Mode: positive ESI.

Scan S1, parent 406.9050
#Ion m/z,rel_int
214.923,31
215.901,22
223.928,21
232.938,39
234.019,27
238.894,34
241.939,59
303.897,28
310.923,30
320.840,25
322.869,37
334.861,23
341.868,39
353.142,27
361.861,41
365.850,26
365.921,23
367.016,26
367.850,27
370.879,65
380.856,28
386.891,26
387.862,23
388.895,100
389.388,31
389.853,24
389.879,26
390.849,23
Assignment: Precursor loses NH3 to 389.879, H2O to 388.895. It comes off at 137 s.

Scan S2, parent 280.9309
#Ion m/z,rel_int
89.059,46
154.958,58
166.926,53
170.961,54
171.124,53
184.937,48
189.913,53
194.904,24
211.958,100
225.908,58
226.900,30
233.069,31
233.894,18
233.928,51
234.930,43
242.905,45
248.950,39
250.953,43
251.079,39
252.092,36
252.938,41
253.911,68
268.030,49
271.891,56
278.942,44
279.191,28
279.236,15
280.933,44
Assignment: Precursor loses CO to 252.938, 3 H2O to 226.900. It comes off at 181 s.

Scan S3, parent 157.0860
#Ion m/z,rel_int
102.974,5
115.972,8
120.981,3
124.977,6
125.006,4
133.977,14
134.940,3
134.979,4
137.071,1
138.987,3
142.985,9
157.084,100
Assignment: Likely inorganic or metal-containing ion. A better scan would help confirm this. It comes off at 187 s.

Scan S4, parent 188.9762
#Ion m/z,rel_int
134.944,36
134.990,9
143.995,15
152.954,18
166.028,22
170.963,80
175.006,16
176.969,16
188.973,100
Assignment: Likely inorganic or metal-containing ion. It comes off at 197 s.

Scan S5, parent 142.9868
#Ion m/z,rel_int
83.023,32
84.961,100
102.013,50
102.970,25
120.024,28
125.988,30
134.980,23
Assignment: Likely inorganic or metal-containing ion. A better scan would help confirm this. It comes off at 222 s.

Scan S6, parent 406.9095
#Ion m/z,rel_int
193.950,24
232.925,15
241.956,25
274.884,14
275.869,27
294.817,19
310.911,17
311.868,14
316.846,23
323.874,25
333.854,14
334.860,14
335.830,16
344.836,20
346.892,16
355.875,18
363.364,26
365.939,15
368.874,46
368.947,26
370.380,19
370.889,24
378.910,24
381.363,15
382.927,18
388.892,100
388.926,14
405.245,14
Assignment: Precursor loses 2 H2O to 370.889. It comes off at 252 s.

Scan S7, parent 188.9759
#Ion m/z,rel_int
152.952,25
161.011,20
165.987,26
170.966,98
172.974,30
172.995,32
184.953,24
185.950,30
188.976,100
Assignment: Likely inorganic or metal-containing ion. A better scan would help confirm this. It comes off at 263 s.

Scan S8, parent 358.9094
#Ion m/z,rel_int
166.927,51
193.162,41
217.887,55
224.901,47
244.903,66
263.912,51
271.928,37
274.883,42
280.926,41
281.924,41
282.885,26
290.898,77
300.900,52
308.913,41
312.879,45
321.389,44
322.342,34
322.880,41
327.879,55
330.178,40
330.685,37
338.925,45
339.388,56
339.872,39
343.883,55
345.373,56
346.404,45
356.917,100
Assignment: Precursor loses C2H8NO4P to 217.887. It comes off at 269 s.

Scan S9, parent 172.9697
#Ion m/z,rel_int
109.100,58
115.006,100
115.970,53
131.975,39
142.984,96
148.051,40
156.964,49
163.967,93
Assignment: Likely inorganic or metal-containing ion. A better scan would help confirm this. It comes off at 276 s.

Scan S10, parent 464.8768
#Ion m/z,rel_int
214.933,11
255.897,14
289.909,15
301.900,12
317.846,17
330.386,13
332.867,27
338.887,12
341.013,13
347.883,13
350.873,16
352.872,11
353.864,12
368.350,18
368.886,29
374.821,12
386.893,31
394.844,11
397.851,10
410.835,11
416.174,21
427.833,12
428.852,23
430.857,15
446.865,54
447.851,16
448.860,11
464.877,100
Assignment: Precursor loses NH3 to 447.851, H2O to 446.865, 2 H2O to 428.852. It comes off at 285 s.

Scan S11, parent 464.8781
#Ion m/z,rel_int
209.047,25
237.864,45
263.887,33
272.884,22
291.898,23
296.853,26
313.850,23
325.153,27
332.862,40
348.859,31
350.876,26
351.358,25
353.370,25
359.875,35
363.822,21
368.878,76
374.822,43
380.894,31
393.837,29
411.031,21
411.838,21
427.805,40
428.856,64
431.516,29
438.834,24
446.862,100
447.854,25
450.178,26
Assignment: Precursor loses NH3 to 447.854, 2 H2O to 428.856. It comes off at 319 s.

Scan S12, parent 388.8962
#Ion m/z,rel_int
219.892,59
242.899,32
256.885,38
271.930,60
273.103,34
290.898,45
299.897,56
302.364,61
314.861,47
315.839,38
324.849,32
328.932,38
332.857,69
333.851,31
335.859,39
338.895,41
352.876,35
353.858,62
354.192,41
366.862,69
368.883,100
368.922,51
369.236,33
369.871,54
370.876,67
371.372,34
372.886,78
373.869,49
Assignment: Precursor loses H2O + NH3 to 353.858, 2 H2O to 352.876. It comes off at 362 s.

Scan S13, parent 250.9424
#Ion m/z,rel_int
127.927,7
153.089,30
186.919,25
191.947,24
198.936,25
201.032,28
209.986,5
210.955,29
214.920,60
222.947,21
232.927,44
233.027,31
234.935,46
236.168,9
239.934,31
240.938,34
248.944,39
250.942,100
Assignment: Precursor loses CO to 222.947, 2 H2O to 214.920. It comes off at 365 s.

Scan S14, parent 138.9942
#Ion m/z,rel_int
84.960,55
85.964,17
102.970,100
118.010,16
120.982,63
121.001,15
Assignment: Probably not a sample metabolite as such: calcium adduct ion, CaCH7O5+. It comes off at 377 s.

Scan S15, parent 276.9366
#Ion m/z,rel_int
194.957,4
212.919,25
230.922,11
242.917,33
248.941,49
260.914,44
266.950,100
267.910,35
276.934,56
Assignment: Precursor loses CO to 248.941, CH2O2 + H2O to 212.919. It comes off at 413 s.

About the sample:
Acquired on: maXis
This injection: method: C18 reverse phase, ESI positive, maXis; run type: blank
Dataset: Shiseido skin samples
Keywords: skin, beauty products
